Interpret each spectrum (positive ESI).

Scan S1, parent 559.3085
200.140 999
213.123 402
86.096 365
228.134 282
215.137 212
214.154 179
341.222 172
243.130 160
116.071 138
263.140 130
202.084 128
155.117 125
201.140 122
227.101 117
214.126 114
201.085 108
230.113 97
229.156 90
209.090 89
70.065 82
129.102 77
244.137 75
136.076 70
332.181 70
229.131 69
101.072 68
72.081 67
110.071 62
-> Likely formula C24H42N6O9 ([M+H]+, ion C24H43N6O9+). (p = 0.87). It comes off at 192 s.
Peak assignments: m/z 341.222 C21H29N2O2+; m/z 332.181 C14H26N3O6+; m/z 263.140 C14H19N2O3+; m/z 243.130 C6H19N4O6+; m/z 230.113 C9H16N3O4+; m/z 228.134 C10H18N3O3+; m/z 227.101 C10H15N2O4+; m/z 214.154 C10H20N3O2+; m/z 213.123 C10H17N2O3+; m/z 201.085 C6H11N5O3+•; m/z 200.140 C9H18N3O2+; m/z 155.117 C8H15N2O+; m/z 136.076 C8H10NO+; m/z 129.102 C6H13N2O+; m/z 116.071 C5H10NO2+; m/z 110.071 C5H8N3+; m/z 86.096 C5H12N+; m/z 72.081 C4H10N+; m/z 70.065 C4H8N+

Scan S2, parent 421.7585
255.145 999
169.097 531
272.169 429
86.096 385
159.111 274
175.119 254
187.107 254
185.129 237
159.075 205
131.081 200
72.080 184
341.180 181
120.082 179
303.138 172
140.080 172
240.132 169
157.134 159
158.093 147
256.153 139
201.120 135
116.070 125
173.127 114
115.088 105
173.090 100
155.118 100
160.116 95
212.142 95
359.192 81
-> Fragments with one fitting formula: 157.134 C8H17N2O+, 155.118 C8H15N2O+, 131.081 C5H11N2O2+, 116.070 C5H10NO2+, 86.096 C5H12N+, 72.080 C4H10N+. Possible markers: 86.096 (leucine or isoleucine immonium). No formula scored well. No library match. It comes off at 194 s.

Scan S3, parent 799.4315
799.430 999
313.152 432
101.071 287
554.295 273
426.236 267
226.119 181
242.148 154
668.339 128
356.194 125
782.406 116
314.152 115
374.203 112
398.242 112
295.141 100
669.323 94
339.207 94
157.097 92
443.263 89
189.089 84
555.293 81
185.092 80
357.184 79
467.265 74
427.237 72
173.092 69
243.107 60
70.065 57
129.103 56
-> Neutral losses: NH3 to 782.406. Fragments with one fitting formula: 157.097 C7H13N2O2+, 101.071 C4H9N2O+, 70.065 C4H8N+. No formula scored well. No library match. It comes off at 194 s.

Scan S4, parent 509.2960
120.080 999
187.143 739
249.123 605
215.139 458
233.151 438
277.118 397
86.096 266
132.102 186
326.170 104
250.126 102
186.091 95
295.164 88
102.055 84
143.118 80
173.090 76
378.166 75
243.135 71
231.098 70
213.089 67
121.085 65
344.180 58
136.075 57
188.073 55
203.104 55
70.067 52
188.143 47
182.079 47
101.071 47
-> Likely formula C25H40N4O7 ([M+H]+, ion C25H41N4O7+). Likely class: Polypeptides. This scan alone may not settle the call. (p = 0.89). It comes off at 197 s.
Peak assignments: m/z 378.166 C18H24N3O6+; m/z 344.180 C15H26N3O6+; m/z 326.170 C15H24N3O5+; m/z 295.164 C15H23N2O4+; m/z 277.118 C14H17N2O4+; m/z 249.123 C13H17N2O3+; m/z 215.139 C10H19N2O3+; m/z 188.143 C13H18N+; m/z 187.143 C9H19N2O2+; m/z 186.091 C12H12NO+; m/z 143.118 C7H15N2O+; m/z 136.075 C8H10NO+; m/z 132.102 C6H14NO2+; m/z 120.080 C8H10N+; m/z 102.055 C4H8NO2+; m/z 101.071 C4H9N2O+; m/z 86.096 C5H12N+

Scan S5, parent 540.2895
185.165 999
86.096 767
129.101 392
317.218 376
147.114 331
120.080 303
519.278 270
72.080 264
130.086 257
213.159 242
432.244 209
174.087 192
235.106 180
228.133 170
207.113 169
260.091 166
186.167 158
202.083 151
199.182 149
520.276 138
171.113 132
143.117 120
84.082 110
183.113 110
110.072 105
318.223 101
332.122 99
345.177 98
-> Fragments with one fitting formula: 171.113 C8H15N2O2+, 130.086 C6H12NO2+, 120.080 C8H10N+, 86.096 C5H12N+, 72.080 C4H10N+. Possible markers: 120.080 (phenylalanine immonium), 86.096 (leucine or isoleucine immonium). No formula scored well. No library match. It comes off at 197 s.

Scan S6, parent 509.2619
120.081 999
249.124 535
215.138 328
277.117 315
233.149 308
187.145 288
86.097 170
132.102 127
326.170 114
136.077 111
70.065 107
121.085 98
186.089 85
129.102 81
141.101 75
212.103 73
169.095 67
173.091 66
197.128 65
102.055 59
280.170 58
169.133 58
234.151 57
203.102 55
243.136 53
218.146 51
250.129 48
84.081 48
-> Likely formula C24H36N4O8 ([M+H]+, ion C24H37N4O8+). This scan alone may not settle the call. (p = 0.82). It comes off at 197 s.
Peak assignments: m/z 326.170 C15H24N3O5+; m/z 280.170 C19H22NO+; m/z 277.117 C14H17N2O4+; m/z 249.124 C13H17N2O3+; m/z 243.136 C16H19O2+; m/z 233.149 C10H21N2O4+; m/z 215.138 C10H19N2O3+; m/z 203.102 C8H15N2O4+; m/z 197.128 C10H17N2O2+; m/z 187.145 C9H19N2O2+; m/z 173.091 C7H13N2O3+; m/z 169.133 C9H17N2O+; m/z 141.101 C7H13N2O+; m/z 132.102 C6H14NO2+; m/z 129.102 C6H13N2O+; m/z 120.081 C8H10N+; m/z 102.055 C4H8NO2+; m/z 86.097 C5H12N+; m/z 84.081 C5H10N+; m/z 70.065 C4H8N+

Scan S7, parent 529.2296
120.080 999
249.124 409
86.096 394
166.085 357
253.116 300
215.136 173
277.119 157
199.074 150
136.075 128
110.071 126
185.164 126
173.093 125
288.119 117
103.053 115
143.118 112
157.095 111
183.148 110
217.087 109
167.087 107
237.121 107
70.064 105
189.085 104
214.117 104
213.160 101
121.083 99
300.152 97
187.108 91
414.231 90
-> Likely formula C26H32N4O8 ([M+H]+, ion C26H33N4O8+). This scan alone may not settle the call. (p = 0.80). It comes off at 198 s.
Peak assignments: m/z 288.119 C11H18N3O6+; m/z 277.119 C17H15N3O+•; m/z 213.160 C11H21N2O2+; m/z 199.074 C13H11O2+; m/z 187.108 C8H15N2O3+; m/z 185.164 C10H21N2O+; m/z 166.085 C9H12NO2+; m/z 143.118 C7H15N2O+; m/z 136.075 C8H10NO+; m/z 120.080 C8H10N+; m/z 110.071 C5H8N3+; m/z 86.096 C5H12N+; m/z 70.064 C4H8N+

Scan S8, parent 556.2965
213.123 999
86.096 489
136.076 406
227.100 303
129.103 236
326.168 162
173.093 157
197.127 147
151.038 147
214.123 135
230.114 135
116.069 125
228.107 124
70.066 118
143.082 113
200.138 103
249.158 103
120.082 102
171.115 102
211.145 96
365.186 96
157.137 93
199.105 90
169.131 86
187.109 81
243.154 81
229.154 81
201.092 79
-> Likely formula C25H41N5O9 ([M+H]+, ion C25H42N5O9+). This scan alone may not settle the call. (p = 0.91). It comes off at 198 s.
Possible structures for C25H41N5O9 [M+H]+ (probability): CC(=O)NC(C(=O)NC(C(=O)NC(C(=O)N1CCCC1C(=O)N1CCCC1C(=O)O)C(C)C)C(C)O)C(C)O (in silico) (0.19); not listed (0.81)
Peak assignments: m/z 365.186 C22H25N2O3+; m/z 230.114 C9H16N3O4+; m/z 229.154 C11H21N2O3+; m/z 228.107 C7H18NO7+; m/z 213.123 C10H17N2O3+; m/z 197.127 C8H15N5O+•; m/z 151.038 C8H7O3+; m/z 143.082 C6H11N2O2+; m/z 136.076 C8H10NO+; m/z 129.103 C6H13N2O+; m/z 86.096 C5H12N+; m/z 70.066 C4H8N+

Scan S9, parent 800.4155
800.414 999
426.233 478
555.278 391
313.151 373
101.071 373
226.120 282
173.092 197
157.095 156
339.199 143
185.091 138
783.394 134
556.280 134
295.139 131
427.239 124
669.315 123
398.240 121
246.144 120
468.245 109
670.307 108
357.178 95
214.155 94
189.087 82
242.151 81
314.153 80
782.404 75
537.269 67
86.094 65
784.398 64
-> Ion formula probably C34H58N9O13+. (p = 0.70). It comes off at 199 s.
Peak assignments: m/z 800.414 C34H58N9O13+ precursor; m/z 782.404 C34H56N9O12+; m/z 339.199 C11H27N6O6+; m/z 246.144 C10H20N3O4+; m/z 226.120 C12H18O4+•; m/z 214.155 C10H20N3O2+; m/z 189.087 C7H13N2O4+; m/z 185.091 C8H13N2O3+; m/z 173.092 C7H13N2O3+; m/z 101.071 C4H9N2O+

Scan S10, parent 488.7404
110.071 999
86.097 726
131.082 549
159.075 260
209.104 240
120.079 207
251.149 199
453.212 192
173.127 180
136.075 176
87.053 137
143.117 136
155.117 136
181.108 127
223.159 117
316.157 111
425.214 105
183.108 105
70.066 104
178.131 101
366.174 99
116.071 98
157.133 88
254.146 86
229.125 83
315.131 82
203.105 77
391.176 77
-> Fragments with one fitting formula: 155.117 C8H15N2O+, 143.117 C7H15N2O+, 131.082 C5H11N2O2+, 110.071 C5H8N3+, 86.097 C5H12N+. Possible markers: 110.071 (histidine immonium), 86.097 (leucine or isoleucine immonium). No formula scored well. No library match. It comes off at 201 s.

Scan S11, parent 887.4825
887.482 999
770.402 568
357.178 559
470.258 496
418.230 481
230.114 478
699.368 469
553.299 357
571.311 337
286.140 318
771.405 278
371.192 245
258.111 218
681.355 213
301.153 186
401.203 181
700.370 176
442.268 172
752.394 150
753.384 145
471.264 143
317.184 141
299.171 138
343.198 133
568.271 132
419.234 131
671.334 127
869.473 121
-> Ion formula probably C38H67N10O14+. (p = 0.69). It comes off at 201 s.
Peak assignments: m/z 887.482 C38H67N10O14+ precursor; m/z 869.473 C38H65N10O13+; m/z 753.384 C29H55N9O14+•; m/z 357.178 C16H21N8O2+; m/z 258.111 C13H14N4O2+•

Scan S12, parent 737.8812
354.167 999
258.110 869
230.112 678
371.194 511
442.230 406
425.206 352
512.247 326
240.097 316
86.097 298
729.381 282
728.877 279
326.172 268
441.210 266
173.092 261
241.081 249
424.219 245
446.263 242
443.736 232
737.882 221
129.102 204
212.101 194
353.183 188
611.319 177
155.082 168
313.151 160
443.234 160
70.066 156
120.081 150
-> Fragments with one fitting formula: 173.092 C7H13N2O3+, 129.102 C6H13N2O+, 120.081 C8H10N+, 86.097 C5H12N+. Possible markers: 86.097 (leucine or isoleucine immonium). No formula scored well. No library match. It comes off at 202 s.

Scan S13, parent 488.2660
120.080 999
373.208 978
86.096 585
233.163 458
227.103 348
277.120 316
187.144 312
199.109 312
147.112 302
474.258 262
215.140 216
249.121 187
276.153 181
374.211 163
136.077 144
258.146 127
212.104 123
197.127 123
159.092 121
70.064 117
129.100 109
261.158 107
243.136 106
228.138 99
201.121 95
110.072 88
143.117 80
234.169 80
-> Fragments with one fitting formula: 159.092 C10H11N2+, 147.112 C6H15N2O2+, 143.117 C7H15N2O+, 120.080 C8H10N+, 86.096 C5H12N+. Possible markers: 120.080 (phenylalanine immonium), 86.096 (leucine or isoleucine immonium). No formula scored well. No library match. It comes off at 204 s.

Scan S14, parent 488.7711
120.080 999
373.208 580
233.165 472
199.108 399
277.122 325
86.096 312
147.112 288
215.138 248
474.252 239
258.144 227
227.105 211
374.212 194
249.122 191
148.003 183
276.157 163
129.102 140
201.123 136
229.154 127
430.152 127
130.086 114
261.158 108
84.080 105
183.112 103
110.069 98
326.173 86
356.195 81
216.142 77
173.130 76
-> Fragments with one fitting formula: 130.086 C6H12NO2+, 129.102 C6H13N2O+, 120.080 C8H10N+, 86.096 C5H12N+, 84.080 C5H10N+. Possible markers: 120.080 (phenylalanine immonium), 86.096 (leucine or isoleucine immonium). No formula scored well. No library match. It comes off at 206 s.

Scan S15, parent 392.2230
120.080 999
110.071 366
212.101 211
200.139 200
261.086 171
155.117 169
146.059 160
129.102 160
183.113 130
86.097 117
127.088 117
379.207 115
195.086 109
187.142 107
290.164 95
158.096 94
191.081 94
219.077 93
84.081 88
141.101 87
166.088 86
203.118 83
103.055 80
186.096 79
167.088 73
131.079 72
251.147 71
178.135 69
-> Fragments with one fitting formula: 158.096 C11H12N+, 120.080 C8H10N+, 86.097 C5H12N+, 84.081 C5H10N+. Possible markers: 120.080 (phenylalanine immonium). No formula scored well. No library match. It comes off at 206 s.

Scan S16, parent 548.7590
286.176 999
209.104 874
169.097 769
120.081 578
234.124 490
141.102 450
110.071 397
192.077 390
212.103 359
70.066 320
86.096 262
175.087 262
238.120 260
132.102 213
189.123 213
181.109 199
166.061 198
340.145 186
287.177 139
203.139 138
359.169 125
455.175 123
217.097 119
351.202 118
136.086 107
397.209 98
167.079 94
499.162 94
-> Fragments with one fitting formula: 141.102 C7H13N2O+, 132.102 C6H14NO2+, 120.081 C8H10N+, 110.071 C5H8N3+, 86.096 C5H12N+. Possible markers: 120.081 (phenylalanine immonium), 110.071 (histidine immonium), 86.096 (leucine or isoleucine immonium). No formula scored well. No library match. It comes off at 207 s.

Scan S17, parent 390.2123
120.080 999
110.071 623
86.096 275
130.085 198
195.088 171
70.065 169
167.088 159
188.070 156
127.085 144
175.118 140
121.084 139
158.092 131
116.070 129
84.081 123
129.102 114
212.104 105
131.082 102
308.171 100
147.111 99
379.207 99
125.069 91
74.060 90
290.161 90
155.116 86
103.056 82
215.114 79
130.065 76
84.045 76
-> Fragments with one fitting formula: 158.092 C6H12N3O2+, 130.065 C9H8N+, 129.102 C6H13N2O+, 116.070 C5H10NO2+, 110.071 C5H8N3+, 86.096 C5H12N+, 84.081 C5H10N+, 74.060 C3H8NO+, 70.065 C4H8N+. Possible markers: 110.071 (histidine immonium), 86.096 (leucine or isoleucine immonium), 70.065 (proline immonium). No formula scored well. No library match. It comes off at 207 s.

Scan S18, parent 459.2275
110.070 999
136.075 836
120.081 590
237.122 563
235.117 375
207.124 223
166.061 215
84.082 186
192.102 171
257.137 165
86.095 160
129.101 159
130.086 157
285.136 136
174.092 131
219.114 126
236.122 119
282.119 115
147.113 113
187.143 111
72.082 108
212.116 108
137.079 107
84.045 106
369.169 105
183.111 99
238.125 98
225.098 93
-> Fragments with one fitting formula: 136.075 C8H10NO+, 130.086 C6H12NO2+, 120.081 C8H10N+, 84.045 C4H6NO+. Possible markers: 136.075 (tyrosine immonium), 120.081 (phenylalanine immonium). No formula scored well. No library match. It comes off at 208 s.

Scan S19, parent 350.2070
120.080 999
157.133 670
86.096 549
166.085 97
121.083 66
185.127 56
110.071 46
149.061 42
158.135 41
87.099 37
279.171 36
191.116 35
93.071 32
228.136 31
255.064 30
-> [M+H]+ of C18H27N3O4; a weak lead is Ile-Ala-Phe, CCC(C)C(N)C(=O)NC(C)C(=O)NC(Cc1ccccc1)C(=O)O or something close to it. (p = 0.70). It comes off at 209 s.
Possible structures for C18H27N3O4 [M+H]+ (probability): Ile-Ala-Phe, CCC(C)C(N)C(=O)NC(C)C(=O)NC(Cc1ccccc1)C(=O)O (0.70); Leu-Ala-Phe, CC(C)CC(N)C(=O)NC(C)C(=O)NC(Cc1ccccc1)C(=O)O (0.06); not listed (0.24)
Peak assignments: m/z 185.127 C9H17N2O2+; m/z 166.085 C9H12NO2+; m/z 157.133 C8H17N2O+; m/z 120.080 C8H10N+; m/z 110.071 C5H8N3+; m/z 86.096 C5H12N+

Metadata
Sample origin: Acinonyx jubatus
Instrument: maXis
Run details: material: feces; time: Day 24; health: unhealthy; method: C18 positive ESI maXis
Project: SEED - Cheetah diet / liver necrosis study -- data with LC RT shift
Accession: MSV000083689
